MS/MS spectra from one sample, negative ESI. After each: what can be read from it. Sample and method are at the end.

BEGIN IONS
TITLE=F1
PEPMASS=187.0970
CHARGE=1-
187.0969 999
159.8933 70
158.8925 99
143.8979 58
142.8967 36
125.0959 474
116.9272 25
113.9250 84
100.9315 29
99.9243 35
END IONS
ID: Reads as inorganic or metal-containing ion. A better scan would help confirm this. RT 5.1 min. Collision energy 21.5.

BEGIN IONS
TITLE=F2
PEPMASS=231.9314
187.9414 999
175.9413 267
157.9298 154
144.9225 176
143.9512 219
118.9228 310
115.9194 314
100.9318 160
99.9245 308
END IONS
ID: Reads as inorganic or metal-containing ion. The spectrum may be mixed. RT 5.1 min. Collision energy 21.5.

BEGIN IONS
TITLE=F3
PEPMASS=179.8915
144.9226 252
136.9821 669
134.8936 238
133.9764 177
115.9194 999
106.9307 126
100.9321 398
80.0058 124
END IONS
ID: Reads as inorganic or metal-containing ion. RT 5.1 min. Collision energy 21.5.

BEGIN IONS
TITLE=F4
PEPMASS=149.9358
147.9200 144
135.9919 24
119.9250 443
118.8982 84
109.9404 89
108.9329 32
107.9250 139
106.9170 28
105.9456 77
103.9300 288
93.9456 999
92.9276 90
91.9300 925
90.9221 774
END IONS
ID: Reads as inorganic or metal-containing ion. RT 5.1 min. Collision energy 21.5.

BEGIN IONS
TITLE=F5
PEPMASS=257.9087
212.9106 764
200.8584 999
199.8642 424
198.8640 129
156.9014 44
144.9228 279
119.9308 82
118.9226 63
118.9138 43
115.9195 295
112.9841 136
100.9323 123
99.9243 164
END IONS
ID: Reads as inorganic or metal-containing ion. RT 5.1 min. Collision energy 21.5.

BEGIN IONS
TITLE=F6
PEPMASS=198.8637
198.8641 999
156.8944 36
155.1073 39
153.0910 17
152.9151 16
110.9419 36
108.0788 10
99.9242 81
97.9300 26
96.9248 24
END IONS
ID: Reads as inorganic or metal-containing ion. RT 5.1 min. Collision energy 21.5.

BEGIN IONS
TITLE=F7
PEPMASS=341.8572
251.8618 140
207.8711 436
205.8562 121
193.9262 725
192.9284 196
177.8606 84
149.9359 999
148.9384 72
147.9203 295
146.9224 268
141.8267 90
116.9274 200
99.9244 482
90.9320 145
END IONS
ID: Reads as inorganic or metal-containing ion. RT 5.2 min. Collision energy 21.5.

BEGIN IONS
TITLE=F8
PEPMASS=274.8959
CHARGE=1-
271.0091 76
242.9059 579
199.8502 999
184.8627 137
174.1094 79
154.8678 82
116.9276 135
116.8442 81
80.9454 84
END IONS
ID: Reads as inorganic or metal-containing ion. RT 5.2 min. Collision energy 21.5.

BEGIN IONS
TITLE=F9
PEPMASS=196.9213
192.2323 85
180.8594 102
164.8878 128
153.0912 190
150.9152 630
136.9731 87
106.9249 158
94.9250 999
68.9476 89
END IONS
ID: Reads as inorganic or metal-containing ion. RT 5.2 min. Collision energy 21.5.

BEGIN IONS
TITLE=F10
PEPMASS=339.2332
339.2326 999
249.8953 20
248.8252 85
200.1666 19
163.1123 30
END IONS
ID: Best ion formula, uncertain: C23H31O2-. RT 5.2 min. Collision energy 21.5.

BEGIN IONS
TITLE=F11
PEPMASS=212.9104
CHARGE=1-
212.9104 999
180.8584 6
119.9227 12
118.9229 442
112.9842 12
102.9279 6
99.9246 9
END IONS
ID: Reads as inorganic or metal-containing ion. RT 5.2 min. Collision energy 21.5.

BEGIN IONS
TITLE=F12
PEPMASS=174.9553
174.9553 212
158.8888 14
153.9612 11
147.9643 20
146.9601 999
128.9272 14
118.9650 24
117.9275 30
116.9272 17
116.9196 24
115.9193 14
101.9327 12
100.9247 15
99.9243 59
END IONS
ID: Reads as inorganic or metal-containing ion. RT 5.2 min. Collision energy 21.5.

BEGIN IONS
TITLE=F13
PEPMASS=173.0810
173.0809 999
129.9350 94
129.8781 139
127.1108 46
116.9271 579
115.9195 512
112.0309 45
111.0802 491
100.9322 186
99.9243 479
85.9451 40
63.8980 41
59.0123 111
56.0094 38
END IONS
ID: Reads as inorganic or metal-containing ion. RT 5.2 min. Collision energy 21.5.

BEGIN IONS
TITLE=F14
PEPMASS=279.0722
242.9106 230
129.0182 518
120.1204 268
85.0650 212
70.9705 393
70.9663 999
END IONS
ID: Composition C10H15O9-; not identified further. A better scan would help confirm this. Some main peaks are unassigned, so the spectrum may be mixed. RT 5.2 min. Collision energy 21.5.

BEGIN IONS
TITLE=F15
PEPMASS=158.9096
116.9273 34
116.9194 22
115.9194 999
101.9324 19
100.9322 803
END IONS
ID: Reads as inorganic or metal-containing ion. The spectrum may be mixed. RT 5.2 min. Collision energy 21.5.

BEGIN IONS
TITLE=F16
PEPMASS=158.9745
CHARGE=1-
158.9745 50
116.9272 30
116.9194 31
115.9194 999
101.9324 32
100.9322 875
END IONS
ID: Reads as inorganic or metal-containing ion. RT 5.2 min. Collision energy 21.5.

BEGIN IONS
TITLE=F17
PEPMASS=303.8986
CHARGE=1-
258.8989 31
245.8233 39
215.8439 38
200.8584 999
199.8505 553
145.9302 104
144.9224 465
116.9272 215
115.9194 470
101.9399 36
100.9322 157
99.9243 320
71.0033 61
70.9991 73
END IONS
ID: Reads as inorganic or metal-containing ion. RT 5.2 min. Collision energy 21.5.

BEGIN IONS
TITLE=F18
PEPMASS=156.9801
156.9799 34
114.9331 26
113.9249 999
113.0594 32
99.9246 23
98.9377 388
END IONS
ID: Reads as inorganic or metal-containing ion. RT 5.2 min. Collision energy 21.5.

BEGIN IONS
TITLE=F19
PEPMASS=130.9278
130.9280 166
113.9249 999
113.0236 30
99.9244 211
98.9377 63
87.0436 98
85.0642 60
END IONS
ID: Reads as inorganic or metal-containing ion. RT 5.2 min. Collision energy 21.5.

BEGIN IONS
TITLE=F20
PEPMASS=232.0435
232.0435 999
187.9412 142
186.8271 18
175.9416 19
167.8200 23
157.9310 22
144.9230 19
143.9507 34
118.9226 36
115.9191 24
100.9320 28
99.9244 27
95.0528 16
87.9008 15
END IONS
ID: Reads as inorganic or metal-containing ion. RT 5.2 min. Collision energy 21.5.

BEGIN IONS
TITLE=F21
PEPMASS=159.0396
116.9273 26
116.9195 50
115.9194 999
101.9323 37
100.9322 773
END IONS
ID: Reads as inorganic or metal-containing ion. The spectrum may be mixed. RT 5.2 min. Collision energy 21.5.

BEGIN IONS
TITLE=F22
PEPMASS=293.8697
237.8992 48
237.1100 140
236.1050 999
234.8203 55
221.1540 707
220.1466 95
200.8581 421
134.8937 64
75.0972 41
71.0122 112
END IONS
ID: Reads as inorganic or metal-containing ion. The spectrum may be mixed. RT 5.2 min. Collision energy 21.5.

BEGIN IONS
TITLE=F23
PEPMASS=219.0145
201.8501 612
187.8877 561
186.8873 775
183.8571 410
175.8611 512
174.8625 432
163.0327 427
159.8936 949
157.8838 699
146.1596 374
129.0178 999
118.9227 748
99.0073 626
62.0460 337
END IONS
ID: Reads as inorganic or metal-containing ion. The spectrum may be mixed. RT 5.2 min. Collision energy 21.5.

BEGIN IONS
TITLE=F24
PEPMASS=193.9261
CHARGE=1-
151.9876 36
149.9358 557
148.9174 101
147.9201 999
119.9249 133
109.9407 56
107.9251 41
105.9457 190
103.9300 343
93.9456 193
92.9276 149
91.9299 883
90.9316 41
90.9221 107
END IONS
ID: Reads as inorganic or metal-containing ion. RT 5.2 min. Collision energy 21.5.

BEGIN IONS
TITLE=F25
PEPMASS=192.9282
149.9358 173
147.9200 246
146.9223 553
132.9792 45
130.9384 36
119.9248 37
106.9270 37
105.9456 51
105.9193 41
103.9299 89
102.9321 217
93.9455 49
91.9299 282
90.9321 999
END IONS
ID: Reads as inorganic or metal-containing ion. RT 5.2 min. Collision energy 21.5.

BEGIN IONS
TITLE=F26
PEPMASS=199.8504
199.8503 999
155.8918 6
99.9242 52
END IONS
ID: Reads as inorganic or metal-containing ion. A better scan would help confirm this. RT 5.2 min. Collision energy 21.5.

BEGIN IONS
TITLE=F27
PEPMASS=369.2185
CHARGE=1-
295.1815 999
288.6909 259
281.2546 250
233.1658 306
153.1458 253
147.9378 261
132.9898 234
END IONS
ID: Best ion formula, uncertain: C22H29N2O3-. A better scan would help confirm this. RT 5.2 min. Collision energy 21.5.
Peak assignments: 295.1815 C19H23N2O- (C3H6O2 lost); 233.1658 C14H21N2O- (C8H8O2 lost)

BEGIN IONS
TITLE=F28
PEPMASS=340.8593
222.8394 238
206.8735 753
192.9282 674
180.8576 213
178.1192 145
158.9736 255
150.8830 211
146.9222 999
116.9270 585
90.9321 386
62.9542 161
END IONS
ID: Reads as inorganic or metal-containing ion. The spectrum may be mixed. RT 5.2 min. Collision energy 21.5.

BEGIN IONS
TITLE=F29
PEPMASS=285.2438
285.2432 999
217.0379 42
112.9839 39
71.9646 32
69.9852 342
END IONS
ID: Best ion formula, uncertain: C17H33O3-. RT 5.2 min. Collision energy 21.5.

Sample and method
Species: Solanum lycopersicum
Acquired on: Thermo Q Exactive Plus Orbitrap
Strain: Moneymaker
Method: C30 reversed phase, negative mode
Treatment: hypoxia (48 h waterlogging)
Extract: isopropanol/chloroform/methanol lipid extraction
Material: roots
Run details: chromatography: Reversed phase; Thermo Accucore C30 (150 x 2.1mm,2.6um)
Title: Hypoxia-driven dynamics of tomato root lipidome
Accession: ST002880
